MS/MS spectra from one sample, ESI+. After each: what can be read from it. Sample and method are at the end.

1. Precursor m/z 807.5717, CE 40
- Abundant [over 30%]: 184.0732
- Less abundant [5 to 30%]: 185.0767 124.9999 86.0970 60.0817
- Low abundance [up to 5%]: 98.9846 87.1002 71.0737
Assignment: Probably PC 38:6, C46H80NO8P, as [M+H]+. The selected precursor is its M+1 isotope peak. Eluted at 423 s.

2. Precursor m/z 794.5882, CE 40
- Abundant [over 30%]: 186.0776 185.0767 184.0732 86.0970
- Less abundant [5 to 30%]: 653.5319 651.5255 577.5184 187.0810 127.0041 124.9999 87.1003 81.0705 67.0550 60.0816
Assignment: Low-mass fragments fit 86.0970 C5H12N+, 81.0705 C6H9+, 67.0550 C5H7+, 60.0816 C3H10N+. The spectrum may be mixed. Eluted at 423 s.

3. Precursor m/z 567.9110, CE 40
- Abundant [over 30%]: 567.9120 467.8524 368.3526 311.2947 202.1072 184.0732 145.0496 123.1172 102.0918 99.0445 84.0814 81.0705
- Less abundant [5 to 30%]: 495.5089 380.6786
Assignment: Low-mass fragments fit 123.1172 C9H15+, 84.0814 C5H10N+, 81.0705 C6H9+. Eluted at 423 s.

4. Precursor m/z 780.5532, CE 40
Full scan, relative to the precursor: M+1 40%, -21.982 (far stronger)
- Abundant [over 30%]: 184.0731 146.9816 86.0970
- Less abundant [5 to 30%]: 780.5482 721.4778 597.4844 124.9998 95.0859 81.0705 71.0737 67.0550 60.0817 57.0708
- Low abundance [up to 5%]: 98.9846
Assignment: Probably PC 36:5, C44H78NO8P, as [M+H]+. Eluted at 424 s.
Annotated peaks: 780.5482: C44H79NO8P+ precursor; 184.0731: C5H15NO4P+; 124.9998: C2H6O4P+; 98.9846: H4O4P+; 95.0859: C7H11+; 86.0970: C5H12N+; 81.0705: C6H9+; 67.0550: C5H7+; 60.0817: C3H10N+; 57.0708: C4H9+

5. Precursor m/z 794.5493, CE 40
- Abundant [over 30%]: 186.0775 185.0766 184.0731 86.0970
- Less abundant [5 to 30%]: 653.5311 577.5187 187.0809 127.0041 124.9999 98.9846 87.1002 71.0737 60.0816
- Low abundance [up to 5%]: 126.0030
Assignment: Low-mass fragments fit 86.0970 C5H12N+, 60.0816 C3H10N+. The spectrum may be mixed. Eluted at 424 s.

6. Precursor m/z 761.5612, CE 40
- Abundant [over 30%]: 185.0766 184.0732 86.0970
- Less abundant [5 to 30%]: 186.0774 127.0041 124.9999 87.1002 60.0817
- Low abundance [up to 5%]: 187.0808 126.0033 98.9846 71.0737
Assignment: Low-mass fragments fit 86.0970 C5H12N+, 60.0817 C3H10N+. The spectrum may be mixed. Eluted at 424 s.

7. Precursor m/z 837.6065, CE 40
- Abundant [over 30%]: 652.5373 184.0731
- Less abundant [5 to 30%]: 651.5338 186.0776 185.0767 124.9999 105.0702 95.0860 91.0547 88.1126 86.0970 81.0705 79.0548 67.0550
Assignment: Best ion formula, uncertain: C47H86N2O8P+. This ion alone may not settle the call. The spectrum may be mixed. Eluted at 425 s.
Annotated peaks: 184.0731: C5H15NO4P+; 124.9999: C2H6O4P+; 105.0702: C8H9+; 95.0860: C7H11+; 91.0547: C7H7+; 88.1126: C5H14N+; 86.0970: C5H12N+; 81.0705: C6H9+; 79.0548: C6H7+; 67.0550: C5H7+

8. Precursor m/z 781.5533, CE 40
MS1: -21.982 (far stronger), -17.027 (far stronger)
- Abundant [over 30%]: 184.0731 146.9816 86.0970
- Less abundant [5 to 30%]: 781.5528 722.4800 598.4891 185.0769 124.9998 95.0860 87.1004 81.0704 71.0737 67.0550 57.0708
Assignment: Best ion formula, uncertain: C43H78N2O8P+. This ion alone may not settle the call. Eluted at 425 s.
Annotated peaks: 781.5528: C43H78N2O8P+ precursor; 722.4800: C40H69NO8P+ (loss of C3H9N); 184.0731: C5H15NO4P+; 124.9998: C2H6O4P+; 95.0860: C7H11+; 86.0970: C5H12N+; 81.0704: C6H9+; 67.0550: C5H7+; 57.0708: C4H9+

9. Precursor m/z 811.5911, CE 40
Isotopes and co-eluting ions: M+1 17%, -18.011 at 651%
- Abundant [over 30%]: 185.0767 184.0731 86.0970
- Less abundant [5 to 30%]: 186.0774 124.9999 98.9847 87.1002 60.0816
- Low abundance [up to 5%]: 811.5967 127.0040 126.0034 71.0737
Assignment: Low-mass fragments fit 86.0970 C5H12N+, 60.0816 C3H10N+. Eluted at 426 s.

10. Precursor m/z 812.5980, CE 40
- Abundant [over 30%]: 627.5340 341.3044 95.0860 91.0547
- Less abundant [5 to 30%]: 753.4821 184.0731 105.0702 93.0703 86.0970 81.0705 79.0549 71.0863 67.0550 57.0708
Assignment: Low-mass fragments fit 105.0702 C8H9+, 95.0860 C7H11+, 93.0703 C7H9+, 91.0547 C7H7+, 86.0970 C5H12N+, 81.0705 C6H9+, 79.0549 C6H7+, 71.0863 C5H11+, 67.0550 C5H7+, 57.0708 C4H9+. The spectrum may be mixed. Eluted at 427 s.

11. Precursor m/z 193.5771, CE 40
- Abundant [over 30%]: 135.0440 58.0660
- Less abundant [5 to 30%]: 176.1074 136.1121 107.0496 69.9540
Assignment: No annotation. The spectrum may be mixed. Eluted at 427 s.

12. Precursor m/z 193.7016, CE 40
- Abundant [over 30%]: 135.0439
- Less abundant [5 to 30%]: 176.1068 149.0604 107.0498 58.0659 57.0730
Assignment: Unknown. The spectrum may be mixed. Eluted at 427 s.

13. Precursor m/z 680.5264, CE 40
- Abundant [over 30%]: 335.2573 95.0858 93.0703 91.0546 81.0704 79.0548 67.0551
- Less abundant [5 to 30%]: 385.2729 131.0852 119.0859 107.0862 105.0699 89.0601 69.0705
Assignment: Best ion formula, uncertain: C43H70NO5+. Eluted at 427 s.
Annotated peaks: 385.2729: C25H37O3+; 335.2573: C21H35O3+; 131.0852: C10H11+; 119.0859: C9H11+; 107.0862: C8H11+; 105.0699: C8H9+; 95.0858: C7H11+; 93.0703: C7H9+; 91.0546: C7H7+; 81.0704: C6H9+; 79.0548: C6H7+; 69.0705: C5H9+; 67.0551: C5H7+

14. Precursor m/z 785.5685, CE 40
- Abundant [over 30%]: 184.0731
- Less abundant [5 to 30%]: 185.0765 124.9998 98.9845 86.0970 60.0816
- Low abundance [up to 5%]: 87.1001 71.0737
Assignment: Low-mass fragments fit 86.0970 C5H12N+, 60.0816 C3H10N+. The spectrum may be mixed. Eluted at 428 s.

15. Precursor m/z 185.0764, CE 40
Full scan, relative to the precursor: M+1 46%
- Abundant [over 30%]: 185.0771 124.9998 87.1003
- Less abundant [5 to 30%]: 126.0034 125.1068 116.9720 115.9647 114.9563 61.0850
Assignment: Ion formula C5H15NO4P+; adduct and structure open. The selected precursor is its M+1 isotope peak. Eluted at 428 s.

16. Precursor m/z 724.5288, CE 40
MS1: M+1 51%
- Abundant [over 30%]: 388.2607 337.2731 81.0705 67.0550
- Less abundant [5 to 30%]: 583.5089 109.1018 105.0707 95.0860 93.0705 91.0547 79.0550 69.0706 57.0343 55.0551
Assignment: Probably PE O-36:5, C41H74NO7P, as [M+H]+. Eluted at 429 s.
Annotated peaks: 583.5089: C39H67O3+; 388.2607: C20H39NO4P+; 337.2731: C21H37O3+; 109.1018: C8H13+; 105.0707: C8H9+; 95.0860: C7H11+; 93.0705: C7H9+; 91.0547: C7H7+; 81.0705: C6H9+; 79.0550: C6H7+; 69.0706: C5H9+; 67.0550: C5H7+; 57.0343: C3H5O+; 55.0551: C4H7+

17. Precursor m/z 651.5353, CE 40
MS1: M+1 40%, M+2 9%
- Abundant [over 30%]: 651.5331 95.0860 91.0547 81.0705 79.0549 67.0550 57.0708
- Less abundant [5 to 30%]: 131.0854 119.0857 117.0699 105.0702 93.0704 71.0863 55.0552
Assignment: Best ion formula, uncertain: C43H71O4+. Eluted at 431 s.
Annotated peaks: 651.5331: C43H71O4+ precursor; 131.0854: C10H11+; 119.0857: C9H11+; 117.0699: C9H9+; 105.0702: C8H9+; 95.0860: C7H11+; 93.0704: C7H9+; 91.0547: C7H7+; 81.0705: C6H9+; 79.0549: C6H7+; 71.0863: C5H11+; 67.0550: C5H7+; 57.0708: C4H9+; 55.0552: C4H7+

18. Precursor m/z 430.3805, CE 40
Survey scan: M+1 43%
- Abundant [over 30%]: 430.3790 165.0909
- Less abundant [5 to 30%]: 205.1220 166.0945 164.0830 137.0959 136.0883 121.0650
- Low abundance [up to 5%]: 109.1014
Assignment: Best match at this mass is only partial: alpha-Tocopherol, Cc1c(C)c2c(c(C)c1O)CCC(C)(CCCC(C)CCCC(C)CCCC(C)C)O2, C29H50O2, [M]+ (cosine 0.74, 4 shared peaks). Eluted at 431 s.

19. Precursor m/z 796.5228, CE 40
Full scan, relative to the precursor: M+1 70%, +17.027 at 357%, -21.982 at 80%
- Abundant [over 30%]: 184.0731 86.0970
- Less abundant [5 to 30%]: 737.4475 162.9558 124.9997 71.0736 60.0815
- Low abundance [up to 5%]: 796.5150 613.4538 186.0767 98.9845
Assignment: Best ion formula, uncertain: C45H76NNaO7P+. This ion alone may not settle the call. Eluted at 432 s.
Annotated peaks: 86.0970: C5H12N+; 60.0815: C3H10N+

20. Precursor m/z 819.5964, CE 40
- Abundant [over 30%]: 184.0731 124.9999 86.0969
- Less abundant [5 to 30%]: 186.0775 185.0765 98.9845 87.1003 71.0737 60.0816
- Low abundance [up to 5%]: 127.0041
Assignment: Low-mass fragments fit 86.0969 C5H12N+, 60.0816 C3H10N+. Eluted at 432 s.

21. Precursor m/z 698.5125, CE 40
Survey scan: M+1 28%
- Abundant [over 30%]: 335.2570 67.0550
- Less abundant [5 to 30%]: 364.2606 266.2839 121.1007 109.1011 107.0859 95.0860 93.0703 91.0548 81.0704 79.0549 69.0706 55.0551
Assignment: Ion formula C39H73NO7P+; adduct and structure open. Likely class: Glycerophospholipids. Eluted at 432 s.
Annotated peaks: 364.2606: C18H39NO4P+; 266.2839: C18H36N+; 121.1007: C9H13+; 109.1011: C8H13+; 107.0859: C8H11+; 95.0860: C7H11+; 93.0703: C7H9+; 91.0548: C7H7+; 81.0704: C6H9+; 79.0549: C6H7+; 69.0706: C5H9+; 67.0550: C5H7+; 55.0551: C4H7+

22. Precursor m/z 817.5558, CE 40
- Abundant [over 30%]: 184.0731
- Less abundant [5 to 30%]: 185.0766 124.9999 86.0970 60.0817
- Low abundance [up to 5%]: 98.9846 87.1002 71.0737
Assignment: Low-mass fragments fit 86.0970 C5H12N+, 60.0817 C3H10N+. The spectrum may be mixed. Eluted at 433 s.

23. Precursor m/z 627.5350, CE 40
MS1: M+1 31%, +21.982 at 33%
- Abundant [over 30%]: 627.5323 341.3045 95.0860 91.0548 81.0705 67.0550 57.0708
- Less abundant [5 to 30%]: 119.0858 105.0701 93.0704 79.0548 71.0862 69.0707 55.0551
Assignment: Best ion formula, uncertain: C41H71O4+. Eluted at 434 s.
Annotated peaks: 627.5323: C41H71O4+ precursor; 341.3045: C21H41O3+; 119.0858: C9H11+; 105.0701: C8H9+; 95.0860: C7H11+; 93.0704: C7H9+; 91.0548: C7H7+; 81.0705: C6H9+; 79.0548: C6H7+; 71.0862: C5H11+; 69.0707: C5H9+; 67.0550: C5H7+; 57.0708: C4H9+; 55.0551: C4H7+

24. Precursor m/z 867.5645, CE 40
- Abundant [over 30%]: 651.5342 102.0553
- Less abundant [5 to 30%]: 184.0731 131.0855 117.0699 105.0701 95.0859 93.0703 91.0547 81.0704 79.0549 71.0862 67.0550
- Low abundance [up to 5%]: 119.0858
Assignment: Low-mass fragments fit 131.0855 C10H11+, 117.0699 C9H9+, 105.0701 C8H9+, 102.0553 C4H8NO2+, 95.0859 C7H11+, 93.0703 C7H9+, 91.0547 C7H7+, 81.0704 C6H9+, 79.0549 C6H7+, 71.0862 C5H11+, 67.0550 C5H7+. The spectrum may be mixed. Eluted at 434 s.

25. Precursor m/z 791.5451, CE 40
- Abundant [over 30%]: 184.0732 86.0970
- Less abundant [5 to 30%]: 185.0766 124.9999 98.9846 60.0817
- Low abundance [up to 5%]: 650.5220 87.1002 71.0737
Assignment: Best ion formula, uncertain: C45H77NO8P+. The spectrum may be mixed. Eluted at 435 s.

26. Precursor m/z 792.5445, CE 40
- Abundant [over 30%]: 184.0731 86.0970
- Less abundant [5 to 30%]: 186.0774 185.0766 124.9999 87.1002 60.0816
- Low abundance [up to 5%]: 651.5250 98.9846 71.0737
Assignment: Best ion formula, uncertain: C45H77NO8P+. The spectrum may be mixed. Eluted at 435 s.

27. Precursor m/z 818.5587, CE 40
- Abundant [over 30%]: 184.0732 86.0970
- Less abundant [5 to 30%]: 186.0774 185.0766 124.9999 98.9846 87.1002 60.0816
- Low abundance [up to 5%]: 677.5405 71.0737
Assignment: Low-mass fragments fit 86.0970 C5H12N+, 60.0816 C3H10N+. The spectrum may be mixed. Eluted at 436 s.

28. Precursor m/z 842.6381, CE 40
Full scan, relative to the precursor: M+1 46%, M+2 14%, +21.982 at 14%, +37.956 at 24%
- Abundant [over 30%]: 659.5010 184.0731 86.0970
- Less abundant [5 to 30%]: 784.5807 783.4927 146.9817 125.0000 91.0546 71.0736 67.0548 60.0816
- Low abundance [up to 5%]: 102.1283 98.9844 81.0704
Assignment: Low-mass fragments fit 91.0546 C7H7+, 86.0970 C5H12N+, 67.0548 C5H7+, 60.0816 C3H10N+. Eluted at 436 s.

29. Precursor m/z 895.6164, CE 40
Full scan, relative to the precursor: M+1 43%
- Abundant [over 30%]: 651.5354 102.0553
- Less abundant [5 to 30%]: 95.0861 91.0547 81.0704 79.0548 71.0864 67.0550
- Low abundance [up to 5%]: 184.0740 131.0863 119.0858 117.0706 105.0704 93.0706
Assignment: Low-mass fragments fit 102.0553 C4H8NO2+, 95.0861 C7H11+, 91.0547 C7H7+, 81.0704 C6H9+, 79.0548 C6H7+, 71.0864 C5H11+, 67.0550 C5H7+. Eluted at 436 s.

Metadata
Organism: Mus musculus
Instrument: Thermo Q Exactive Plus Orbitrap
Time: 3 days post-surgery
Method: positive ion mode, reversed phase C18
Treatment: sham surgery (control)
Material: heart
Genotype: Fgf21 floxed control (wild type)
Sample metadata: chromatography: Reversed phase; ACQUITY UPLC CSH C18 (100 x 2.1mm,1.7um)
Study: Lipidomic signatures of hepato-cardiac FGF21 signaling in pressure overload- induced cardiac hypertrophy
